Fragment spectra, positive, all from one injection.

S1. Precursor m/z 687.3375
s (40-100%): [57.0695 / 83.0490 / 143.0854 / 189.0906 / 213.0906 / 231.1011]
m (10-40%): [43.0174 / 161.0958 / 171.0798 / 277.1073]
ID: Best ion formula, uncertain: C35H52NaO12+. This scan alone may not settle the call. Retention time: 4.4 min.
Peak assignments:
277.1073 = C15H17O5+
231.1011 = C14H15O3+
213.0906 = C14H13O2+
189.0906 = C12H13O2+
171.0798 = C12H11O+
161.0958 = C11H13O+
143.0854 = C11H11+
83.0490 = C5H7O+
57.0695 = C4H9+
43.0174 = C2H3O+

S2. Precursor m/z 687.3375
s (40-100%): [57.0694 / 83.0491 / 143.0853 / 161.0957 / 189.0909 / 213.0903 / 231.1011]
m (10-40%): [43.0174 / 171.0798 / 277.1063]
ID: Best ion formula, uncertain: C35H52NaO12+. This scan alone may not settle the call. Retention time: 4.5 min.
Peak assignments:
277.1063 = C15H17O5+
231.1011 = C14H15O3+
213.0903 = C14H13O2+
189.0909 = C12H13O2+
171.0798 = C12H11O+
161.0957 = C11H13O+
143.0853 = C11H11+
83.0491 = C5H7O+
57.0694 = C4H9+
43.0174 = C2H3O+

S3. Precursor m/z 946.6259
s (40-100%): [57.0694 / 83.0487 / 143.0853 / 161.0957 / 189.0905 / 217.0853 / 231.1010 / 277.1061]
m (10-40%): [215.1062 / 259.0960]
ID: Low-mass fragments fit 143.0853 C11H11+, 57.0694 C4H9+. No formula scored well. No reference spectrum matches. Retention time: 4.5 min.

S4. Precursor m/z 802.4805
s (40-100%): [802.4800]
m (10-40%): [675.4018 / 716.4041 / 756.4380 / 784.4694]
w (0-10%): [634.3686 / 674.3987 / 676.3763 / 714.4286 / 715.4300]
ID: Mass differences fit H2O to 784.4694, C2H6O to 756.4380. No formula scored well. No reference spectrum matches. Retention time: 4.5 min.

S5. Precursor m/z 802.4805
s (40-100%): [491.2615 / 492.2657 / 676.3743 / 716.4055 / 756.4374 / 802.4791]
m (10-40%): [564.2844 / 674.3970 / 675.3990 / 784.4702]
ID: Mass differences fit H2O to 784.4702, C2H6O to 756.4374. No formula scored well. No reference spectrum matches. Retention time: 4.5 min.

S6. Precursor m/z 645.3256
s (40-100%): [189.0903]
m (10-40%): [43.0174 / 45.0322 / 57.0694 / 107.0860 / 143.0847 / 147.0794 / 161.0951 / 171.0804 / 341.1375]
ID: Best ion formula, uncertain: C33H50NaO11+. This scan alone may not settle the call. Retention time: 4.5 min.
Peak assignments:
189.0903 = C12H13O2+
171.0804 = C12H11O+
161.0951 = C11H13O+
147.0794 = C10H11O+
143.0847 = C11H11+
107.0860 = C8H11+
57.0694 = C4H9+
43.0174 = C2H3O+

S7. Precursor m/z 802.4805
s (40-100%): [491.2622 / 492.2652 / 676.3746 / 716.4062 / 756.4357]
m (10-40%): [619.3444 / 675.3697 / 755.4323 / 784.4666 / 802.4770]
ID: Mass differences fit H2O to 784.4666, C2H6O to 756.4357. No formula scored well. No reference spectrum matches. Retention time: 4.6 min.

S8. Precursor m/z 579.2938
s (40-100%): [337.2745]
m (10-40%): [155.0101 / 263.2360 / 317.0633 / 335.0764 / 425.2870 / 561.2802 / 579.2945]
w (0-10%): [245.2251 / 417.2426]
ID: Likely the lipid LPI 18:2 (C27H49O12P, [M+H-H2O]+). Retention time: 4.6 min.
Peak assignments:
579.2945 = C27H48O11P+ (precursor)
561.2802 = C27H46O10P+ loss of H2O
425.2870 = C24H41O6+
337.2745 = C21H37O3+
263.2360 = C18H31O+
245.2251 = C18H29+
155.0101 = C3H8O5P+

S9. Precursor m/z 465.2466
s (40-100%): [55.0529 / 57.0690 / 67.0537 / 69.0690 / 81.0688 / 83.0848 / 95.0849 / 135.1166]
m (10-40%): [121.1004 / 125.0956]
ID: C23H38NaO8+; most likely C23H38O8 as [M+Na]+. No structure assigned. This scan alone may not settle the call. Retention time: 4.6 min.
Peak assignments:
135.1166 = C10H15+
125.0956 = C8H13O+
121.1004 = C9H13+
95.0849 = C7H11+
83.0848 = C6H11+
81.0688 = C6H9+
69.0690 = C5H9+
67.0537 = C5H7+
57.0690 = C4H9+
55.0529 = C4H7+
Structure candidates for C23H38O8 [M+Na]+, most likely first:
O=C(O)CCC(=O)OCC1COC(=O)CCCCCCCCCCCCCCC(=O)O1 (in silico) 0.15
something else 0.85

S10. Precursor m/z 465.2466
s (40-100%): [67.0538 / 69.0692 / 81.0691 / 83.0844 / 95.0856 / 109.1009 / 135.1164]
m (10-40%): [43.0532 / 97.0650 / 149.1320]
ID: C23H38NaO8+; most likely C23H38O8 as [M+Na]+. No structure assigned. This scan alone may not settle the call. Retention time: 4.6 min.
Peak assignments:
149.1320 = C11H17+
135.1164 = C10H15+
109.1009 = C8H13+
97.0650 = C6H9O+
95.0856 = C7H11+
83.0844 = C6H11+
81.0691 = C6H9+
69.0692 = C5H9+
67.0538 = C5H7+
43.0532 = C3H7+
Structure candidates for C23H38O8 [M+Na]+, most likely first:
O=C(O)CCC(=O)OCC1COC(=O)CCCCCCCCCCCCCCC(=O)O1 (in silico) 0.15
something else 0.85

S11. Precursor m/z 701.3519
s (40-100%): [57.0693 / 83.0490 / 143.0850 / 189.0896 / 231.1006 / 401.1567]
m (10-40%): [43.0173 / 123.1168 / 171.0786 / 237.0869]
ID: Best ion formula, uncertain: C36H54NaO12+. Retention time: 4.7 min.
Peak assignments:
237.0869 = C14H14NaO2+
231.1006 = C14H15O3+
171.0786 = C10H12NaO+
143.0850 = C11H11+
123.1168 = C9H15+
83.0490 = C5H7O+
57.0693 = C4H9+
43.0173 = C2H3O+

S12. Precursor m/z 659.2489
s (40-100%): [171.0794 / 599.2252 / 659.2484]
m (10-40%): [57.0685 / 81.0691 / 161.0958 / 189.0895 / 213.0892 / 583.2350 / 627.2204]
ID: Best ion formula, uncertain: C36H36N4NaO7+. This ion alone may not settle the call. Retention time: 4.8 min.
Peak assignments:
659.2484 = C36H36N4NaO7+ (precursor)
627.2204 = C35H32N4NaO6+ loss of CH4O
599.2252 = C34H32N4NaO5+ loss of C2H4O2
583.2350 = C36H31N4O4+ loss of H5NaO3
171.0794 = C12H11O+
161.0958 = C11H13O+
81.0691 = C6H9+

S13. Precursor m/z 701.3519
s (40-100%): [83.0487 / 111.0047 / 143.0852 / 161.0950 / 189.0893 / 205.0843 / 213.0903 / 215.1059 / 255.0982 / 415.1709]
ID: Best ion formula, uncertain: C36H54NaO12+. Retention time: 4.8 min.
Peak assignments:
415.1709 = C21H28NaO7+
255.0982 = C14H16NaO3+
215.1059 = C14H15O2+
213.0903 = C14H13O2+
161.0950 = C11H13O+
143.0852 = C11H11+
111.0047 = C3H4NaO3+
83.0487 = C5H7O+
Structure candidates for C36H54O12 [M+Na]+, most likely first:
CC=C(C)C(=O)OC1C(C)=C2C(C1OC(=O)CCCCCCC)C(C)(OC(C)=O)CC(O)C1(OC(=O)CCCCC)C2OC(=O)C1(C)O 0.05
CC=C(C)C(=O)OC1C(C)=C2C(C1OC(=O)CCCCCCC)C(C)(OC(=O)CCC)CC(OC(=O)CCC)C1(O)C2OC(=O)C1(C)O 0.04
CC=C(C)C(=O)OC1C(C)=C2C(C1OC(=O)CCCCC(C)CC)C(C)(OC(C)=O)CC(OC(=O)C(C)CC)C1(O)C2OC(=O)C1(C)O 0.03
something else 0.88

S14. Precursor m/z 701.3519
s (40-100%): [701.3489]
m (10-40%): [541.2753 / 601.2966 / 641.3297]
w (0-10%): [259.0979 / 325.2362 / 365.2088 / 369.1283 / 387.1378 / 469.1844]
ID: C36H54NaO12+; most likely C36H54O12 as [M+Na]+. No structure assigned. Retention time: 4.9 min.
Peak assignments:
701.3489 = C36H54NaO12+ (precursor)
469.1844 = C24H30NaO8+
387.1378 = C19H24NaO7+
Structure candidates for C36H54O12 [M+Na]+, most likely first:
CC=C(C)C(=O)OC1C(C)=C2C(C1OC(=O)CCCCCCCCC)C(C)(OC(C)=O)CC(OC(=O)CCC)C1(O)C2OC(=O)C1(C)O (in silico) 0.11
CC=C(C)C(=O)OC1C(C)=C2C(C1OC(=O)CCCCCCC)C(C)(OC(=O)CCC)CC(OC(=O)CCC)C1(O)C2OC(=O)C1(C)O 0.09
CC=C(C)C(=O)OC1C(C)=C2C(C1OC(=O)CCCCC(C)CC)C(C)(OC(C)=O)CC(OC(=O)C(C)CC)C1(O)C2OC(=O)C1(C)O 0.06
something else 0.74

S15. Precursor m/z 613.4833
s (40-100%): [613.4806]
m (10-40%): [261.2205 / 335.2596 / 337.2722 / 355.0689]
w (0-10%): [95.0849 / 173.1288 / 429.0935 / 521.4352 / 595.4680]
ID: C39H65O5+; most likely C39H64O5 as [M+H]+. No structure assigned. Retention time: 4.9 min.
Peak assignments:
613.4806 = C39H65O5+ (precursor)
595.4680 = C39H63O4+ loss of H2O
521.4352 = C36H57O2+ loss of C3H8O3
337.2722 = C21H37O3+
335.2596 = C21H35O3+
261.2205 = C18H29O+
95.0849 = C7H11+

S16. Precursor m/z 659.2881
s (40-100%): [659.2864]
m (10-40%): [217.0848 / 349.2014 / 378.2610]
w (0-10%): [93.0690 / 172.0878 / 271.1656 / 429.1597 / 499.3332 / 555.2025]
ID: Best ion formula, uncertain: C33H50NaO8P2+. This ion alone may not settle the call. Retention time: 4.9 min.
Peak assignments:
659.2864 = C33H50NaO8P2+ (precursor)
429.1597 = C20H31O6P2+
217.0848 = C13H13O3+
172.0878 = C12H12O+•
93.0690 = C7H9+

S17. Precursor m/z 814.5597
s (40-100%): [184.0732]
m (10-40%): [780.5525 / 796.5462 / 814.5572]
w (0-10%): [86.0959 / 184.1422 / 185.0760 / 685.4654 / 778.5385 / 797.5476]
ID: Best ion formula, uncertain: C44H81NO10P+. Retention time: 5.0 min.
Peak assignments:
814.5572 = C44H81NO10P+ (precursor)
796.5462 = C44H79NO9P+ loss of H2O
184.0732 = C5H15NO4P+

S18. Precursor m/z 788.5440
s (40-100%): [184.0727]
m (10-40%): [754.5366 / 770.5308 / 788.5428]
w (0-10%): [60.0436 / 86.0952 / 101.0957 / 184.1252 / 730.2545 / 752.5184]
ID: C42H79NO10P+; most likely C42H78NO10P as [M+H]+. No structure assigned. Class: Glycerophospholipids. Retention time: 5.0 min.
Peak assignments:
788.5428 = C42H79NO10P+ (precursor)
770.5308 = C42H77NO9P+ loss of H2O
184.0727 = C5H15NO4P+

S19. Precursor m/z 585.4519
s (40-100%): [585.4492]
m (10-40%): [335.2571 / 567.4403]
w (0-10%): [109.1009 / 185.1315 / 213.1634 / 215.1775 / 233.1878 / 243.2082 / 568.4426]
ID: Best ion formula, uncertain: C37H61O5+. Retention time: 5.1 min.
Peak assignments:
585.4492 = C37H61O5+ (precursor)
567.4403 = C37H59O4+ loss of H2O
335.2571 = C21H35O3+
233.1878 = C16H25O+
215.1775 = C16H23+
213.1634 = C16H21+
185.1315 = C14H17+
109.1009 = C8H13+

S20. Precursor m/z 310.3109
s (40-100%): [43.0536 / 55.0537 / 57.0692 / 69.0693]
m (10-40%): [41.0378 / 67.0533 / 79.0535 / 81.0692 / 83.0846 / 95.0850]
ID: Tentatively the lipid FA 20:1 amide (C20H39NO, [M+H]+). Retention time: 5.3 min.
Peak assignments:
95.0850 = C7H11+
83.0846 = C6H11+
81.0692 = C6H9+
79.0535 = C6H7+
69.0693 = C5H9+
67.0533 = C5H7+
57.0692 = C4H9+
55.0537 = C4H7+
43.0536 = C3H7+
41.0378 = C3H5+

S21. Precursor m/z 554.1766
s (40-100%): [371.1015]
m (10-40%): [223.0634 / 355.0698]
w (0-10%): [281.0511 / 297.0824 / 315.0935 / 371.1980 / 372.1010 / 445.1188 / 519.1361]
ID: Reads as siloxane background ion. Retention time: 5.3 min.

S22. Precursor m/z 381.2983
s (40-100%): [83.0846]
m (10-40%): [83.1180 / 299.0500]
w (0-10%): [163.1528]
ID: Likely the lipid MG 18:0 (C21H42O4, [M+Na]+). This ion alone may not settle the call. Retention time: 5.3 min.
Peak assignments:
83.0846 = C6H11+

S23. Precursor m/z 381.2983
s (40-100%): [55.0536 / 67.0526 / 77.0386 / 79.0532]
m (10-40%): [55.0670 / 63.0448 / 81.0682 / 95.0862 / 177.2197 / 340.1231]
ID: Likely the lipid MG 18:0 (C21H42O4, [M+Na]+). This ion alone may not settle the call. Retention time: 5.3 min.
Peak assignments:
95.0862 = C7H11+
79.0532 = C6H7+
77.0386 = C6H5+
63.0448 = C2H7O2+
55.0536 = C4H7+

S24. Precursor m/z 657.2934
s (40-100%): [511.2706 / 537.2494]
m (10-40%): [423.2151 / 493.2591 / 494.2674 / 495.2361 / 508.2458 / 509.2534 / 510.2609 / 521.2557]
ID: Best ion formula, uncertain: C36H41N4O8+. Retention time: 5.4 min.

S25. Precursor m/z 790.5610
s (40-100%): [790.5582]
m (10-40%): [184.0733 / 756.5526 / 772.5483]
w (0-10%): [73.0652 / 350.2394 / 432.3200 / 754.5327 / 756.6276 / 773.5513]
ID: Best ion formula, uncertain: C42H81NO10P+. Retention time: 5.4 min.
Peak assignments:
790.5582 = C42H81NO10P+ (precursor)
772.5483 = C42H79NO9P+ loss of H2O
754.5327 = C42H77NO8P+ loss of 2 H2O
432.3200 = C23H47NO4P+
184.0733 = C5H15NO4P+

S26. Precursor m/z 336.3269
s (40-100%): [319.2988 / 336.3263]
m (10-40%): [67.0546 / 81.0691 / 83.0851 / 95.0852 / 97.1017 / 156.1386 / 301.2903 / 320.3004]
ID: Tentatively the lipid FA 22:2 amide (C22H41NO, [M+H]+). Retention time: 5.4 min.
Peak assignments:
336.3263 = C22H42NO+ (precursor)
319.2988 = C22H39O+ loss of NH3
301.2903 = C22H37+ loss of H2O + NH3
156.1386 = C9H18NO+
97.1017 = C7H13+
95.0852 = C7H11+
83.0851 = C6H11+
81.0691 = C6H9+
67.0546 = C5H7+

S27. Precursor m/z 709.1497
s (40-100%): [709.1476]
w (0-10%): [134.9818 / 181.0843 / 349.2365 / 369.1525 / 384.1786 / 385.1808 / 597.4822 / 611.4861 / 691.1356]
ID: Tentative formulas, best first: C29H35NaO17P+ (score 0.41, explains 84%). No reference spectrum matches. Retention time: 5.5 min.

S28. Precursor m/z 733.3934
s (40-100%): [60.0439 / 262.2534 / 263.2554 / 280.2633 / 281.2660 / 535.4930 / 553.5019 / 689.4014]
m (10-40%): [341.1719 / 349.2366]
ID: Mass differences fit CO2 to 689.4014. Low-mass fragments fit 60.0439 C2H6NO+. No formula scored well. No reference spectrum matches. Retention time: 5.7 min.

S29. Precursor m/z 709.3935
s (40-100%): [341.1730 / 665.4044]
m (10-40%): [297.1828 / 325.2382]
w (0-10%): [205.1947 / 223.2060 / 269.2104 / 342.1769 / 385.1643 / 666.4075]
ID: Mass differences fit CO2 to 665.4044. Tentative formulas, best first: C41H57O10+ (score 0.20, explains 93%). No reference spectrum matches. Retention time: 5.8 min.

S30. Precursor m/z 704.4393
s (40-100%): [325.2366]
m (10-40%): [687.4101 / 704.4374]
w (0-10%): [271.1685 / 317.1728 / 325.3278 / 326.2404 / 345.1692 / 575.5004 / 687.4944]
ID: Mass differences fit NH3 to 687.4101. No formula scored well. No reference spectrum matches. Retention time: 5.9 min.

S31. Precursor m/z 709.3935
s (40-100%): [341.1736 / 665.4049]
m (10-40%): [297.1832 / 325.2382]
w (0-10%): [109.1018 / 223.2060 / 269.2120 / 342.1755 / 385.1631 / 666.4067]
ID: Mass differences fit CO2 to 665.4049. Tentative formulas, best first: C41H57O10+ (score 0.19, explains 88%). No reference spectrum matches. Retention time: 5.9 min.

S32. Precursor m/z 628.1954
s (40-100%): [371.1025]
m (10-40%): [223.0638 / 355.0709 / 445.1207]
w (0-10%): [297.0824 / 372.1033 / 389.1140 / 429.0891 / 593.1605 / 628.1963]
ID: Reads as siloxane background ion. Retention time: 5.9 min.

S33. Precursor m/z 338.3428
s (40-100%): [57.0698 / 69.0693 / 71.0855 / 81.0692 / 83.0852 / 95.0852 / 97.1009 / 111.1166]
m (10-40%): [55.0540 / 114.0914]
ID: C22H44NO+; most likely C22H43NO as [M+H]+. No structure assigned. Retention time: 6.0 min.
Peak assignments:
114.0914 = C6H12NO+
111.1166 = C8H15+
97.1009 = C7H13+
95.0852 = C7H11+
83.0852 = C6H11+
81.0692 = C6H9+
71.0855 = C5H11+
69.0693 = C5H9+
57.0698 = C4H9+
55.0540 = C4H7+

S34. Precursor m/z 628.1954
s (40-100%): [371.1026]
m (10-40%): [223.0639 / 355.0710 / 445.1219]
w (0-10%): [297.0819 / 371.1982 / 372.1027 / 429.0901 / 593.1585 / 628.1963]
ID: Reads as siloxane background ion. Retention time: 6.0 min.

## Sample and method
Organism or sample type: Thapsia garganica
Preparation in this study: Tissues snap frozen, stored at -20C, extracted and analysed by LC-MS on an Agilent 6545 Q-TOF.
Data set: Thapsia Chemical Defense
